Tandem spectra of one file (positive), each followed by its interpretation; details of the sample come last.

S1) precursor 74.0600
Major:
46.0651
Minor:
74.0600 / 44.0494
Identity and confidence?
Ion C3H8NO+, likely [M+H]+ of C3H7NO; structure open. The spectrum may be mixed. It comes off at 18.3 min. Energy setting: 50.
Annotated peaks: 74.0600 precursor | 46.0651 C2H8N+ loss of CO | 44.0494 C2H6N+ loss of CH2O
Candidates for C3H7NO [M+H]+, with the chance of each: Dimethylformamide, CN(C)C=O: 41% | N-Methylacetamide, CNC(C)=O: 3% | not listed: 56%

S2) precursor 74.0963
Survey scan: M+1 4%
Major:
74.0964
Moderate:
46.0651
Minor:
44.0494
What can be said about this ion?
Ion formula C4H12N+; adduct and structure open. It comes off at 18.4 min. Energy setting: 50.
Annotated peaks: 74.0964 precursor | 46.0651 C2H8N+ loss of C2H4 | 44.0494 C2H6N+ loss of C2H6

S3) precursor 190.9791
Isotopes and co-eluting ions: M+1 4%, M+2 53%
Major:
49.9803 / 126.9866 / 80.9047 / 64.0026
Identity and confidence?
Reads as inorganic or metal-containing ion. It comes off at 18.1 min. Energy setting: 50.

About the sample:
Acquired on: Thermo Orbitrap Exploris 240
Run type: pooled QC
Run details: chromatography: HILIC; Atlantis Premier BEH Z-HILIC (100 x 2.1mm, 1.7um); material: Red blood cells
Data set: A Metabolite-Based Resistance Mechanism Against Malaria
